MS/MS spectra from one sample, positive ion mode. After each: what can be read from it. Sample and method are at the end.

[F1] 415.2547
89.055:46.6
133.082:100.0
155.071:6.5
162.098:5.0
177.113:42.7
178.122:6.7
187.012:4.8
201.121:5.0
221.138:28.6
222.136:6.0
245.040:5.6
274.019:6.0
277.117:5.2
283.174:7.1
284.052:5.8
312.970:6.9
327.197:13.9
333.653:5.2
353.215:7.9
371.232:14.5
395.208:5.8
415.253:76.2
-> The ion is C18H39O10+. This scan alone may not settle the call. Retention time: 2.5 min.

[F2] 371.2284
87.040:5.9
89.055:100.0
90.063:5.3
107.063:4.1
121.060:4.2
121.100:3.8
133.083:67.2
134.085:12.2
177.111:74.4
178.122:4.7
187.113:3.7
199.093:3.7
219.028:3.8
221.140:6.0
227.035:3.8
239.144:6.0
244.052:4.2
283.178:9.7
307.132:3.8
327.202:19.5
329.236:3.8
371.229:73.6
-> The ion is C16H35O9+. This scan alone may not settle the call. Much of the strong signal is not assigned to this ion. Retention time: 2.4 min.

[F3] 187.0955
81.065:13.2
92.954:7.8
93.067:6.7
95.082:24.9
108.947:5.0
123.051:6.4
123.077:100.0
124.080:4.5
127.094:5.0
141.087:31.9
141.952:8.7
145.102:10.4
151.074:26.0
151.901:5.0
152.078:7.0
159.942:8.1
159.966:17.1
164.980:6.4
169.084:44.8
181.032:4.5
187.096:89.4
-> Mass differences fit H2O to 169.084, 2 H2O to 151.074. The ion is C9H15O4+. This scan alone may not settle the call. Retention time: 2.4 min.

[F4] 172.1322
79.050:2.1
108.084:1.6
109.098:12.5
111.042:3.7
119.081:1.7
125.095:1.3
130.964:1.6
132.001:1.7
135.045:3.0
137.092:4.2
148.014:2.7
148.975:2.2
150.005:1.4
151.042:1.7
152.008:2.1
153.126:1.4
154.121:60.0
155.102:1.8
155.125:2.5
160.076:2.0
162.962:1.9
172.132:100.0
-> Mass differences fit H2O to 154.121. Likely gabapentin, NCC1(CC(=O)O)CCCCC1 (C9H17NO2, [M+H]+). Likely class: Carboxylic acids and derivatives. This scan alone may not settle the call. Confidence 0.82. Retention time: 2.5 min.
Candidates for C9H17NO2 [M+H]+, with the chance of each: gabapentin, NCC1(CC(=O)O)CCCCC1 (0.82); not listed (0.18)

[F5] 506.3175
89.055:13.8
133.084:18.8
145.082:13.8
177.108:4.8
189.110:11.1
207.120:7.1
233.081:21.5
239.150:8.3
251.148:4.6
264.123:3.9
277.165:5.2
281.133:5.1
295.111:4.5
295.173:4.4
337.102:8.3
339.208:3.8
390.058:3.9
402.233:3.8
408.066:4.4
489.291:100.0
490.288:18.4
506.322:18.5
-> Mass differences fit NH3 to 489.291. C21H48NO12+; most likely C21H44O12 as [M+NH4]+. No structure assigned. Likely class: Glycerolipids. Confidence 0.89. Retention time: 2.4 min.
Candidates for C21H44O12 [M+NH4]+, with the chance of each: OCCOCCOCCOCCOCCOCC(O)COCCOCCOCCOCCO (in silico) (0.08); OCCOCCOCCOCCOCCOCCOCC(O)COCCOCCOCCO (in silico) (0.05); not listed (0.87)

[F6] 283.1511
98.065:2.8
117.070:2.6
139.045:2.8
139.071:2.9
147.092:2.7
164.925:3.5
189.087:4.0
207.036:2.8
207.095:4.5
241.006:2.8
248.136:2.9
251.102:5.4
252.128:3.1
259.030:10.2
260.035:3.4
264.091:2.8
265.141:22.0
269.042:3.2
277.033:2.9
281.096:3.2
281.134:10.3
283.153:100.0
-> Mass differences fit H2O to 265.141. Tentative composition C15H23O5+. This scan alone may not settle the call. Retention time: 2.4 min.

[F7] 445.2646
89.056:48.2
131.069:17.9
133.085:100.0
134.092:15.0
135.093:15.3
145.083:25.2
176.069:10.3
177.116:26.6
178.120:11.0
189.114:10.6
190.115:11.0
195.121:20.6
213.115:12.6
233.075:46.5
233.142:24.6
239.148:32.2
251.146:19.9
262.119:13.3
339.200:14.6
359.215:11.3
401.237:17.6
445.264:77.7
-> Tentative composition C19H41O11+. Confidence 0.83. Retention time: 2.4 min.
Candidates for C19H40O11 [M+H]+, with the chance of each: OCCOCCOCCOCCOCCOCCOCCOCCOCCOCO (0.38); OCCOCCOCCOCC(COCCOCCOCCO)OCCOCCO (0.07); not listed (0.55)

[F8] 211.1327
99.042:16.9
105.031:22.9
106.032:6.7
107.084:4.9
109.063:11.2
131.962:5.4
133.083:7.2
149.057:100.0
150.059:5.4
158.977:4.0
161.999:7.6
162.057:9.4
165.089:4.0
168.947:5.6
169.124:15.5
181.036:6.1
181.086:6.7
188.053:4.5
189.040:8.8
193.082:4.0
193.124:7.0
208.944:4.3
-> Fragments: 181.086 C10H13O3+, 165.089 C10H13O2+, 109.063 C7H9O+, 107.084 C8H11+. Tentative composition C12H19O3+. Much of the strong signal is not assigned to this ion. Retention time: 2.3 min.

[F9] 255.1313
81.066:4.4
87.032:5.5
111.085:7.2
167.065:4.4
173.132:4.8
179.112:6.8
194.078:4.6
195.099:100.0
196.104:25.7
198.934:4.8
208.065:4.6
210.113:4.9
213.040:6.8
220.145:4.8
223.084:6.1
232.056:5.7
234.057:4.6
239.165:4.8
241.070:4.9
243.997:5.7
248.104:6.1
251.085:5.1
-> Tentative composition C12H19N2O4+. Possibly formed in the source. Confidence 0.59. Retention time: 2.5 min.

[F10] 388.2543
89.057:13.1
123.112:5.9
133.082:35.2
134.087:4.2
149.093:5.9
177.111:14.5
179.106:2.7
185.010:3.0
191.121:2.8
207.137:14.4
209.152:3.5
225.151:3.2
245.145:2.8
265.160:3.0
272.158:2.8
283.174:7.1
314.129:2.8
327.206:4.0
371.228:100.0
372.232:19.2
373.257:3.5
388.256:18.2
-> Mass differences fit NH3 to 371.228. Tentative composition C16H38NO9+. Another ion of the same compound would help confirm this. Confidence 0.86. Retention time: 2.4 min.

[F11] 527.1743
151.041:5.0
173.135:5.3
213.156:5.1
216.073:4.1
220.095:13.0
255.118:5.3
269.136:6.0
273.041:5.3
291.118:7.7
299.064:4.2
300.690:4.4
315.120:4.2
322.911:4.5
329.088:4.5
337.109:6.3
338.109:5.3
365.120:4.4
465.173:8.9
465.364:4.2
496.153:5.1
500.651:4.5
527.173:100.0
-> Mass differences fit C6H10O5 to 365.120. Tentative composition C24H31O13+. This scan alone may not settle the call. Retention time: 2.4 min.

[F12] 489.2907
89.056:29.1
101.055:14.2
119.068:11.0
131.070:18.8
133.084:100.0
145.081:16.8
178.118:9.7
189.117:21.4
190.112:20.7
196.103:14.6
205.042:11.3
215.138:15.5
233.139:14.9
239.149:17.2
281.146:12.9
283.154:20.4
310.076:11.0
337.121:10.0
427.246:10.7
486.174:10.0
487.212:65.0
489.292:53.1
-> The ion is C21H45O12+. This scan alone may not settle the call. Much of the strong signal is not assigned to this ion. Retention time: 2.5 min.

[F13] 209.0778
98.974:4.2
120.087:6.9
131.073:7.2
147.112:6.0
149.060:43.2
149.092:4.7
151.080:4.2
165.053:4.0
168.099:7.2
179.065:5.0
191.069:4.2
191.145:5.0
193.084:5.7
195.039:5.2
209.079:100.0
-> Tentative composition C9H14NaO4+. This scan alone may not settle the call. Retention time: 2.4 min.

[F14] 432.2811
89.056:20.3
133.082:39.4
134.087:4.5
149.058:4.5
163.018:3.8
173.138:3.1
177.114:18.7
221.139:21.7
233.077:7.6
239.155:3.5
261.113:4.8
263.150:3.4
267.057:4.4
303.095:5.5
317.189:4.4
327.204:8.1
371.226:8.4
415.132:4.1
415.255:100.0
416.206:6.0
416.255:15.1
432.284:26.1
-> Mass differences fit NH3 to 415.255. Likely Nonaethylene glycol, OCCOCCOCCOCCOCCOCCOCCOCCOCCO (C18H38O10, [M+NH4]+). Likely class: Organooxygen compounds. Confidence 0.83. Retention time: 2.5 min.
Candidates for C18H38O10 [M+NH4]+, with the chance of each: Nonaethylene glycol, OCCOCCOCCOCCOCCOCCOCCOCCOCCO (0.83); not listed (0.17)

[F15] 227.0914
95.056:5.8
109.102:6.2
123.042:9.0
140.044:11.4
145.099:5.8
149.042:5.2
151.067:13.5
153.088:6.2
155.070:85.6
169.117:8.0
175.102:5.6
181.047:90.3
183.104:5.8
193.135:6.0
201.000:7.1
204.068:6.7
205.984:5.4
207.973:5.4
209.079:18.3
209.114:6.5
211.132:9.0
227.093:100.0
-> Mass differences fit H2O to 209.079. C11H15O5+; most likely C11H14O5 as [M+H]+. No structure assigned. Confidence 0.84. Retention time: 2.4 min.
Candidates for C11H14O5 [M+H]+, with the chance of each: COc1cc(C(=O)CCO)cc(OC)c1O (0.33); not listed (0.67)

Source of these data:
Sample origin: Homo sapiens
Mass spectrometer: maXis
Material: skin
Clinical group: healthy
Study: DrugMetabolism
Tags: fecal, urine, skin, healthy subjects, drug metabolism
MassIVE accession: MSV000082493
